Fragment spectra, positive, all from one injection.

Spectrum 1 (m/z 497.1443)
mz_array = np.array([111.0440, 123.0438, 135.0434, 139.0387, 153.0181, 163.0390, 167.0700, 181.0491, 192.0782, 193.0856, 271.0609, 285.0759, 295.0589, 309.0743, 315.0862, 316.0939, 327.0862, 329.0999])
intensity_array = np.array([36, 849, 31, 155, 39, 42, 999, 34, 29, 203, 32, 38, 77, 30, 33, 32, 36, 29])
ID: Best ion formula, uncertain: C26H25O10+. (p = 0.51). It comes off at 7.5 min.
Peaks: 123.0438: C7H7O2+; 139.0387: C7H7O3+; 163.0390: C9H7O3+; 167.0700: C9H11O3+; 193.0856: C11H13O3+; 295.0589: C17H11O5+

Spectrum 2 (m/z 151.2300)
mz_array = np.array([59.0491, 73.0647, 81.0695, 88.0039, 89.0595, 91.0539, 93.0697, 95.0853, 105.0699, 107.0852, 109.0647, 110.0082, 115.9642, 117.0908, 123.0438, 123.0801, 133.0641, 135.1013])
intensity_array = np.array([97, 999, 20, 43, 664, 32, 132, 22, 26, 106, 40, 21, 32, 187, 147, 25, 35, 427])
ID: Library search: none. No confident formula. It comes off at 8.2 min.

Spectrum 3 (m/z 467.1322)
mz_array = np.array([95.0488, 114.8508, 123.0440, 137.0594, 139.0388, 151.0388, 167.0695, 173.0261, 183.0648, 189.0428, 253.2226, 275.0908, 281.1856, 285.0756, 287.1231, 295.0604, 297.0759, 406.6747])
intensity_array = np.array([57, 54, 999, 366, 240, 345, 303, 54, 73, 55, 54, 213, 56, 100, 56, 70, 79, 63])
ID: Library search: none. No confident formula. Small ions: 139.0388 C7H7O3+, 123.0440 C7H7O2+, 95.0488 C6H7O+. It comes off at 8.2 min.

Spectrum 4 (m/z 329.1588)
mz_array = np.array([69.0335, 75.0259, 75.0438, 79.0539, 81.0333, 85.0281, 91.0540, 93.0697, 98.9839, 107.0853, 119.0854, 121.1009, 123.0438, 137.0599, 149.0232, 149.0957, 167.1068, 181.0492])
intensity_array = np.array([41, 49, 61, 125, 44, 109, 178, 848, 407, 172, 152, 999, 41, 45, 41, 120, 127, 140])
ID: Best ion formula, uncertain: C16H25O7+. (p = 0.81). It comes off at 7.9 min.
Peaks: 69.0335: C4H5O+; 75.0438: C3H7O2+; 79.0539: C6H7+; 81.0333: C5H5O+; 85.0281: C4H5O2+; 91.0540: C7H7+; 93.0697: C7H9+; 107.0853: C8H11+; 119.0854: C9H11+; 121.1009: C9H13+; 123.0438: C7H7O2+; 137.0599: C8H9O2+; 149.0232: C8H5O3+; 149.0957: C10H13O+; 167.1068: C10H15O2+; 181.0492: C9H9O4+
Structure candidates for C16H26O8 [M+H-H2O]+, most likely first: CC(=CCO)CCC=C(C)C(=O)OC1OC(CO)C(O)C(O)C1O, p=0.11; other, p=0.89

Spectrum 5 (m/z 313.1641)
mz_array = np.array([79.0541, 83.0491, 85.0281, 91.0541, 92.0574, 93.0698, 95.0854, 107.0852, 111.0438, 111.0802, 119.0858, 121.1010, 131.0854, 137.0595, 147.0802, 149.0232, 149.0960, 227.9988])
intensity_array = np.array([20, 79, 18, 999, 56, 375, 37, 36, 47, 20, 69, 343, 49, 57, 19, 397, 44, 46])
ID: Ion C16H25O6+, likely [M+H]+ of C16H24O6; structure open. (p = 0.86). It comes off at 7.7 min.
Peaks: 83.0491: C5H7O+; 91.0541: C7H7+; 93.0698: C7H9+; 111.0438: C6H7O2+; 119.0858: C9H11+; 121.1010: C9H13+; 131.0854: C10H11+; 137.0595: C8H9O2+; 149.0232: C8H5O3+; 149.0960: C10H13O+

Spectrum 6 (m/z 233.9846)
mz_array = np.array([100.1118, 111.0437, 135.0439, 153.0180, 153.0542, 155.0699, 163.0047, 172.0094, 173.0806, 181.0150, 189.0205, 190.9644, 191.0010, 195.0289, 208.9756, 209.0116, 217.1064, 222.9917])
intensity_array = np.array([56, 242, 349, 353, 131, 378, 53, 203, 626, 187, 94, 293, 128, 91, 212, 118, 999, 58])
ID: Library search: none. No confident formula. It comes off at 7.5 min.

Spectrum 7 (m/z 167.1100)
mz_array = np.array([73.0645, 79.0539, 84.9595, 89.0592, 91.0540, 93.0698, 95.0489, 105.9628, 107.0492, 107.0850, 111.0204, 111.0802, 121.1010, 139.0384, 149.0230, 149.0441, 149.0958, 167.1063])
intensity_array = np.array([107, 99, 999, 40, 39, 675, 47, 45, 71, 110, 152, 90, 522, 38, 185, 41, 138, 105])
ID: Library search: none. No confident formula. It comes off at 7.9 min.

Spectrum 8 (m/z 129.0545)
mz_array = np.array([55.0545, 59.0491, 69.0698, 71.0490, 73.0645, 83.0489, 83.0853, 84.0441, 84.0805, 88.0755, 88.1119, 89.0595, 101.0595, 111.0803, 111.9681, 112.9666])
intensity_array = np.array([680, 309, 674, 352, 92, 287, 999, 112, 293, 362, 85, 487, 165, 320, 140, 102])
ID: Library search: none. No confident formula. Losses from the precursor: CO to 101.0595, CH2O2 to 83.0489, C2H2O3 to 55.0545. Small ions: 101.0595 C5H9O2+, 89.0595 C4H9O2+, 84.0441 C4H6NO+, 83.0489 C5H7O+, 73.0645 C4H9O+, 71.0490 C4H7O+, 69.0698 C5H9+, 59.0491 C3H7O+, 55.0545 C4H7+. Often a marker: 89.0595 (polyethylene glycol unit); isomers are possible. It comes off at 7.9 min.

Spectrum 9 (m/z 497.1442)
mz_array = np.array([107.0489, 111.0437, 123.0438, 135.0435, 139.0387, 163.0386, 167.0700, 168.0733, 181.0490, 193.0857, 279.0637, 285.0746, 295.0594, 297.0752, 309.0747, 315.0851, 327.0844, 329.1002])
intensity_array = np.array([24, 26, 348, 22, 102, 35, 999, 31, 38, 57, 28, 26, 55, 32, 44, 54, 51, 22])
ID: Best ion formula, uncertain: C26H25O10+. (p = 0.51). It comes off at 7.8 min.
Peaks: 123.0438: C7H7O2+; 139.0387: C7H7O3+; 167.0700: C9H11O3+; 193.0857: C11H13O3+; 295.0594: C17H11O5+; 309.0747: C18H13O5+; 315.0851: C17H15O6+

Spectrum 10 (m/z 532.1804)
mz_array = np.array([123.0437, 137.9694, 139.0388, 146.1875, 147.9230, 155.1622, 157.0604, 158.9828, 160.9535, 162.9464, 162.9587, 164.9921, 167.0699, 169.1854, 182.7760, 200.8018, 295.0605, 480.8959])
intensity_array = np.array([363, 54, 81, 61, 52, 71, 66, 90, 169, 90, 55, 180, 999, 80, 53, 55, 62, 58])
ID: Best ion formula, uncertain: C26H30NO11+. (p = 0.60). It comes off at 8.3 min.
Peaks: 123.0437: C7H7O2+; 139.0388: C7H7O3+; 167.0699: C9H11O3+; 295.0605: C17H11O5+

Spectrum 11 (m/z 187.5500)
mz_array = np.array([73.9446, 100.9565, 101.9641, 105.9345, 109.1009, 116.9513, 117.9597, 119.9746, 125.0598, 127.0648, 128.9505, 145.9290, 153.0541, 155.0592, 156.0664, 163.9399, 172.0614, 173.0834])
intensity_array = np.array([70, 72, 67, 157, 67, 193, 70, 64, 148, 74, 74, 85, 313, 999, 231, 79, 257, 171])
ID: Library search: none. No confident formula. It comes off at 8.3 min.

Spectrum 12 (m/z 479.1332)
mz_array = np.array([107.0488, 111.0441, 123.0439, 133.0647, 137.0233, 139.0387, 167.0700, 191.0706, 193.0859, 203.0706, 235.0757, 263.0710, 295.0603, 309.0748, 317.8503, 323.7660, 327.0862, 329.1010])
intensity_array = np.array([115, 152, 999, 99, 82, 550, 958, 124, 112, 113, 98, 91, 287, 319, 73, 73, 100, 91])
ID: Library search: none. Formula candidates: C26H23O9+ (score 0.72, explains 90%). Assuming C26H23O9+: assigned ions: 329.1010 C18H17O6+, 327.0862 C18H15O6+, 309.0748 C18H13O5+, 295.0603 C17H11O5+, 263.0710 C17H11O3+, 235.0757 C16H11O2+, 203.0706 C12H11O3+, 193.0859 C11H13O3+, 191.0706 C11H11O3+, 167.0700 C9H11O3+, 139.0387 C7H7O3+, 137.0233 C7H5O3+, 133.0647 C9H9O+, 123.0439 C7H7O2+, 111.0441 C6H7O2+, 107.0488 C7H7O+. It comes off at 7.8 min.

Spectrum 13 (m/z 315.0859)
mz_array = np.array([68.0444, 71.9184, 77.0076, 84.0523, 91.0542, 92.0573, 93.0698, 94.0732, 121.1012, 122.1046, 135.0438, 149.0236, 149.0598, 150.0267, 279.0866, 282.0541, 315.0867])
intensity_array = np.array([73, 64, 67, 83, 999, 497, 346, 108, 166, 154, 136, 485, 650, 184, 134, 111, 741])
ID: Best ion formula, uncertain: C17H15O6+. (p = 0.88). It comes off at 7.8 min.
Peaks: 91.0542: C7H7+; 93.0698: C7H9+; 135.0438: C8H7O2+; 149.0236: C8H5O3+; 149.0598: C9H9O2+; 315.0867: C17H15O6+ (precursor)

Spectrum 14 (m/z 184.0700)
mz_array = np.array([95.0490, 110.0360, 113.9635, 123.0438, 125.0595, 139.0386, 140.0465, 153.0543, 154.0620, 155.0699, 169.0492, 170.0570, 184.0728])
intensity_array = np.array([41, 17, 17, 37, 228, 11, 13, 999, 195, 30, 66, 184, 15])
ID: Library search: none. No confident formula. It comes off at 8.3 min.

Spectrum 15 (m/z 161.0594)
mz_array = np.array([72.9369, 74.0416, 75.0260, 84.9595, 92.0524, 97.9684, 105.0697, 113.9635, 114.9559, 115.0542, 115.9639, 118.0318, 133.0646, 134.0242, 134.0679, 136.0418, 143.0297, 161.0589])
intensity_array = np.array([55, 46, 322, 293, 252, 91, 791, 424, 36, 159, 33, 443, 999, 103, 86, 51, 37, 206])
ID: Best ion formula, uncertain: C10H9O2+. (p = 0.83). It comes off at 8.2 min.
Peaks: 105.0697: C8H9+ (loss of C2O2); 115.0542: C9H7+ (loss of CH2O2); 133.0646: C9H9O+ (loss of CO); 161.0589: C10H9O2+ (precursor)

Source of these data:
Organisms in the study include: Bacteria, Fungi
Mass spectrometer: Q Exactive Plus
Extract: 50% methanol soak
Material: wood shavings extract
Method: reverse phase LC-MS/MS, Q Exactive Plus
Title: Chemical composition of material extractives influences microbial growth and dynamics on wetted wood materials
